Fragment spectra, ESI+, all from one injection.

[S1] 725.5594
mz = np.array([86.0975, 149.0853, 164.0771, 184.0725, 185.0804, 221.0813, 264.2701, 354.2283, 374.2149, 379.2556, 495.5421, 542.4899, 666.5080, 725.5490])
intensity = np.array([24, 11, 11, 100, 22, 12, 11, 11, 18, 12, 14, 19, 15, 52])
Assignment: Best ion formula, uncertain: C41H78N2O6P+. RT 613 s.

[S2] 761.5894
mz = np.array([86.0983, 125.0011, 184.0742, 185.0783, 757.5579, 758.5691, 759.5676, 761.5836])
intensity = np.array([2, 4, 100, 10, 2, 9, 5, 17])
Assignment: Likely the lipid PC 34:1 (C42H82NO8P, [M+H]+). The selected precursor is its M+1 isotope peak. RT 635 s.

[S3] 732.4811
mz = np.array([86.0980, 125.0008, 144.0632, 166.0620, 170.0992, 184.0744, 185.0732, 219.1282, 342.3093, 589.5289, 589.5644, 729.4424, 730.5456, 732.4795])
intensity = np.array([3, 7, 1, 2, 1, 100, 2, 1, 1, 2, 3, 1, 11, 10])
assignment = ["", "C2H6O4P+", "", "", "", "C5H15NO4P+", "", "", "", "", "", "", "", "precursor"]
Assignment: Likely formula C38H70NO10P ([M+H]+, ion C38H71NO10P+). This scan alone may not settle the call. RT 629 s.

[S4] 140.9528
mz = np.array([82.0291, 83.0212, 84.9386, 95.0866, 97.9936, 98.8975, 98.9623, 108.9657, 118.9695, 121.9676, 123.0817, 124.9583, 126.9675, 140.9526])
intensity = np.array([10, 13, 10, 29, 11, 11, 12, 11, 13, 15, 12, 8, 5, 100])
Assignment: Not annotated. RT 610 s.

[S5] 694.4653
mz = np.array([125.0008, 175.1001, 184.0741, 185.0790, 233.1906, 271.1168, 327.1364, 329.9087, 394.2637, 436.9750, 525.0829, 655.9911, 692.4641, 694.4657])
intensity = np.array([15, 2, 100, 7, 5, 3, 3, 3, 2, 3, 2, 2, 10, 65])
assignment = ["C2H6O4P+", "", "C5H15NO4P+", "", "C16H25O+", "", "", "", "", "", "", "", "", "precursor"]
Assignment: Likely the lipid PC 27:1;O2 (C35H68NO10P, [M+H]+). RT 595 s.

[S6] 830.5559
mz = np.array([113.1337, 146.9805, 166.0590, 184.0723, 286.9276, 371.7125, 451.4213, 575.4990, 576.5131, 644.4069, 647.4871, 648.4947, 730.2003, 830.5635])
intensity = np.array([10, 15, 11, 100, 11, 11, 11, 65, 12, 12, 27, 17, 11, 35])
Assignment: Ion formula C44H81NO11P+; adduct and structure open. RT 582 s.

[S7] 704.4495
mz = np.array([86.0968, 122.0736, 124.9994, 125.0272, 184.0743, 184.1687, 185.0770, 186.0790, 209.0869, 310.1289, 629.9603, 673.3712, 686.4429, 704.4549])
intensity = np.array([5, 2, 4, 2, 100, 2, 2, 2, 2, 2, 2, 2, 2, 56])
assignment = ["C5H12N+", "", "", "", "C5H15NO4P+", "", "", "", "", "", "", "", "", "precursor"]
Assignment: Likely formula C36H66NO10P ([M+H]+, ion C36H67NO10P+). Class: Glycerophospholipids. RT 582 s.

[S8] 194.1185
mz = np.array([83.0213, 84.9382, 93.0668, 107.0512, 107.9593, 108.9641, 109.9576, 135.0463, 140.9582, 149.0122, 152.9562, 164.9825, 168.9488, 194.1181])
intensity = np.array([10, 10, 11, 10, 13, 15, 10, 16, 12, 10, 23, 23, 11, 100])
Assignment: Best ion formula, uncertain: C11H16NO2+. This scan alone may not settle the call. Some main peaks are unassigned, so the spectrum may be mixed. RT 575 s.

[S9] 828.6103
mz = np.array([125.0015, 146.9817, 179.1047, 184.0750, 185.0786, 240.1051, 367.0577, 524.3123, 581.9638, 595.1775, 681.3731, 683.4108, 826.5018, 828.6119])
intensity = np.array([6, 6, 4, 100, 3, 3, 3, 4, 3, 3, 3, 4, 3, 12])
assignment = ["", "", "", "C5H15NO4P+", "", "", "", "", "", "", "", "", "", "precursor"]
Assignment: Likely the lipid PC 38:3;O (C46H86NO9P, [M+H]+). RT 636 s.

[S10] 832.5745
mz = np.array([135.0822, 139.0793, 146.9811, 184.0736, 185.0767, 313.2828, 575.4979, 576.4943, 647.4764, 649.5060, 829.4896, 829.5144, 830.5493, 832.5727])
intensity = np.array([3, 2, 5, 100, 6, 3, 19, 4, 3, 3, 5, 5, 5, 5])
assignment = ["", "", "", "C5H15NO4P+", "", "", "", "", "", "", "", "", "", "precursor"]
Assignment: Likely formula C44H82NO11P ([M+H]+, ion C44H83NO11P+). RT 610 s.

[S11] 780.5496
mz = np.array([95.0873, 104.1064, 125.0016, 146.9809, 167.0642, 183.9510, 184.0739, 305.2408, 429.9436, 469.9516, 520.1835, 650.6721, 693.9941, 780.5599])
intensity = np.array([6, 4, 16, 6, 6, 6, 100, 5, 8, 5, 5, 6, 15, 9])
assignment = ["", "", "", "", "", "", "C5H15NO4P+", "", "", "", "", "", "", "precursor"]
Assignment: Likely the lipid PC 36:5 (C44H78NO8P, [M+H]+). This scan alone may not settle the call. RT 577 s.

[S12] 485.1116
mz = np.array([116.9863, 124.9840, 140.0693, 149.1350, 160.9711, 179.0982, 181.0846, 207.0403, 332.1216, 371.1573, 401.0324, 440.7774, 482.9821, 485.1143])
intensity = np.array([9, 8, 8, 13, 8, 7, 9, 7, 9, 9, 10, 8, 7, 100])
assignment = ["", "C4H3FNaS+", "", "", "C5H2FO3S+", "C10H12FN2+", "", "", "", "C21H21F2N2O2+", "C18H11F3NNaO3S+•", "", "", "precursor"]
Assignment: Best ion formula, uncertain: C23H21F3N2NaO3S+. Another ion of the same compound would help confirm this. RT 603 s.

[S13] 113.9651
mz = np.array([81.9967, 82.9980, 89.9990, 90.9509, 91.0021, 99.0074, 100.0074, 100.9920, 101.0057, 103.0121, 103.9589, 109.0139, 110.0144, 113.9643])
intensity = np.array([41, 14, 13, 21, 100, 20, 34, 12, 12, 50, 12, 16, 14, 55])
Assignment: Unknown. RT 622 s.

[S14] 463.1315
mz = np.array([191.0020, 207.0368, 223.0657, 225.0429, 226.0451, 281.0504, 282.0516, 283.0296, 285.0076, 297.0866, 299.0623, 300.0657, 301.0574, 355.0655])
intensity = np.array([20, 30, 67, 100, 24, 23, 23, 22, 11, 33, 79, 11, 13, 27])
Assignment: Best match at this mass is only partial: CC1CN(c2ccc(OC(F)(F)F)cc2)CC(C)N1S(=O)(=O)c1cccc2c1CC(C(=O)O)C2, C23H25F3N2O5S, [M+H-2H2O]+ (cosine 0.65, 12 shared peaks). RT 602 s.

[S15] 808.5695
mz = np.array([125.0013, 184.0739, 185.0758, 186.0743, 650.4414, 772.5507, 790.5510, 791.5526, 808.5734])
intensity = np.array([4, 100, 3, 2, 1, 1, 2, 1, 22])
assignment = ["C2H6O4P+", "C5H15NO4P+", "", "", "", "", "", "", "precursor"]
Assignment: [M+H]+ of C42H82NO11P; a weak lead is CCCCCCCCCCCCCCCC(=O)OCC(COP(=O)([O-])OCC[N+](C)(C)C)OC(=O)CCCCCCCC1OOC(CCCCCCCC)O1 or something close to it. Class: Glycerophospholipids. RT 583 s.

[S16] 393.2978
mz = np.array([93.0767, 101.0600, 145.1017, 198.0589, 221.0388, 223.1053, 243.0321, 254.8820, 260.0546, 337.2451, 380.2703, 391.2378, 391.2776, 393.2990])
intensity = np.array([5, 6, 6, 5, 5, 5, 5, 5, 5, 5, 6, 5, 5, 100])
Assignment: Best ion formula, uncertain: C22H42NaO4+. Another ion of the same compound would help confirm this. RT 598 s.

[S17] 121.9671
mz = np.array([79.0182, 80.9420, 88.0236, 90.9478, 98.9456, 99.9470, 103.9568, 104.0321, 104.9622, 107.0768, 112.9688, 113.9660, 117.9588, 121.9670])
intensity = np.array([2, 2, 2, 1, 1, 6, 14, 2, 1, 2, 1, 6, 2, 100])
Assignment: Reads as inorganic or metal-containing ion. RT 592 s.

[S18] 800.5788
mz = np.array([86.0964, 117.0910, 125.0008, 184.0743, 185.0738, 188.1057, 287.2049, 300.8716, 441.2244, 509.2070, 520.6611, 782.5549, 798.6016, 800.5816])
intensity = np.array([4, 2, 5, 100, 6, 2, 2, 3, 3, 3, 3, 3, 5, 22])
assignment = ["", "", "C2H6O4P+", "C5H15NO4P+", "", "", "", "", "", "", "", "", "", "precursor"]
Assignment: Likely the lipid PC 36:3;O (C44H82NO9P, [M+H]+). RT 619 s.

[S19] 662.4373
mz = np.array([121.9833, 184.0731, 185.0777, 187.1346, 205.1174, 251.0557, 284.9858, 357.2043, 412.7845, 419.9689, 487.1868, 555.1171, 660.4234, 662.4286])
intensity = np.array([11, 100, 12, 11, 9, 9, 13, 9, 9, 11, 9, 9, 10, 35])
assignment = ["", "C9H12O4+•", "", "C10H19O3+", "", "C12H11O6+", "", "C15H34O7P+", "", "", "", "", "", ""]
Assignment: Best ion formula, uncertain: C34H65NO9P+. RT 576 s.

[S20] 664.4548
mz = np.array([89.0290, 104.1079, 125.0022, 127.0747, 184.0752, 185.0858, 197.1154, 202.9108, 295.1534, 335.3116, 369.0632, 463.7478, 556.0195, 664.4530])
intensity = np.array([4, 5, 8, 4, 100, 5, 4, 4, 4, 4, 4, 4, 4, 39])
assignment = ["", "C5H14NO+", "", "", "C5H15NO4P+", "", "", "", "", "", "", "", "", "precursor"]
Assignment: Likely formula C34H66NO9P ([M+H]+, ion C34H67NO9P+). Class: Glycerophospholipids. RT 613 s.

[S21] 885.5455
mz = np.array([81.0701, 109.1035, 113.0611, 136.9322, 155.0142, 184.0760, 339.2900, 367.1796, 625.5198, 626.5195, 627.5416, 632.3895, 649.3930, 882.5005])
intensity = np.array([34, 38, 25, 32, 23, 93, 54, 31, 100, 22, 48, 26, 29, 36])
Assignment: Unassigned. RT 601 s.

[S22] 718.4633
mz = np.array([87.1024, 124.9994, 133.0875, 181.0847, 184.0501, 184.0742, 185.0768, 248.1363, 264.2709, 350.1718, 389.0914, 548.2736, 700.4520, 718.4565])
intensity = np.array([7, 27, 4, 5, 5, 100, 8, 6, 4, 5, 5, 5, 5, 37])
assignment = ["", "", "", "", "", "C5H15NO4P+", "", "", "C18H34N+", "", "", "", "", ""]
Assignment: Tentatively the lipid PS 31:2 (C37H68NO10P, [M+H]+). This scan alone may not settle the call. RT 593 s.

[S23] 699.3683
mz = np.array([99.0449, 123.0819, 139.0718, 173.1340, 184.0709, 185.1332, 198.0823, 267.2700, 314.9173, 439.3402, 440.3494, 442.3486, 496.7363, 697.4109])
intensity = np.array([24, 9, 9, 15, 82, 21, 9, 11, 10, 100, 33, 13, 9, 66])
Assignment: Unassigned. RT 577 s.

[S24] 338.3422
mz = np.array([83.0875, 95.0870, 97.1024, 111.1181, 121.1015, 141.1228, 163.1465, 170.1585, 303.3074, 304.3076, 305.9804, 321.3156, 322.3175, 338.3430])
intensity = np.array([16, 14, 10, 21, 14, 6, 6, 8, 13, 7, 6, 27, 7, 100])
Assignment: Likely the lipid FA 22:1 amide (C22H43NO, [M+H]+). RT 586 s.

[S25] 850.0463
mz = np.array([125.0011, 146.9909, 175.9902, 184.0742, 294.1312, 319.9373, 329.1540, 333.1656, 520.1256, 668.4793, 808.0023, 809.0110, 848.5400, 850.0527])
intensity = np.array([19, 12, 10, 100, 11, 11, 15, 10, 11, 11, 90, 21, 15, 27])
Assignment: Precursor loses C3H6 to 808.0023. RT 631 s.

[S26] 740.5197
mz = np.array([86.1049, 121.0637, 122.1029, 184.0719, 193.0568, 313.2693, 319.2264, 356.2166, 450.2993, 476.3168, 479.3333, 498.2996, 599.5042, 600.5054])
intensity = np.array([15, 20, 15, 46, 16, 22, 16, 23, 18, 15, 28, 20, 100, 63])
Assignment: Best ion formula, uncertain: C41H75NO8P+. RT 633 s.

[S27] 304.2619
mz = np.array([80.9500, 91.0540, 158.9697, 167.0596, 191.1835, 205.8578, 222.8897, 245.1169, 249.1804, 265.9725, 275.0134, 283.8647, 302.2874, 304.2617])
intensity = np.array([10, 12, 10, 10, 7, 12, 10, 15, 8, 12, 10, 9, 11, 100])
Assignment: Best ion formula, uncertain: C18H35NNaO+. Another ion of the same compound would help confirm this. RT 616 s.

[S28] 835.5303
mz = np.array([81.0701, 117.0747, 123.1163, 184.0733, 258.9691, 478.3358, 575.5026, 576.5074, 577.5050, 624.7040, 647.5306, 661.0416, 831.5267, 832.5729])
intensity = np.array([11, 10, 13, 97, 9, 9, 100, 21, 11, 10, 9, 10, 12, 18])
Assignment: Not annotated. RT 578 s.

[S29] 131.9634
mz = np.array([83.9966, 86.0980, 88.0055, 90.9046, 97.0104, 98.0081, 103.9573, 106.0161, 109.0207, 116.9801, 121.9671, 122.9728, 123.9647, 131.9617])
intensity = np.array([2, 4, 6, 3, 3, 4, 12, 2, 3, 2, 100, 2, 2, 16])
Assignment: Reads as inorganic or metal-containing ion. RT 623 s.

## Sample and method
Source: Mus musculus
Mass spectrometer: maXis 4G
Preparation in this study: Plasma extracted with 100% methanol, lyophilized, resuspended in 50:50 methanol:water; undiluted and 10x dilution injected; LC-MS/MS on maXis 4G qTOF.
Material: portal vein blood plasma
Setting: specific-pathogen-free
Dose: 10x dilution
Extract: methanol
Project: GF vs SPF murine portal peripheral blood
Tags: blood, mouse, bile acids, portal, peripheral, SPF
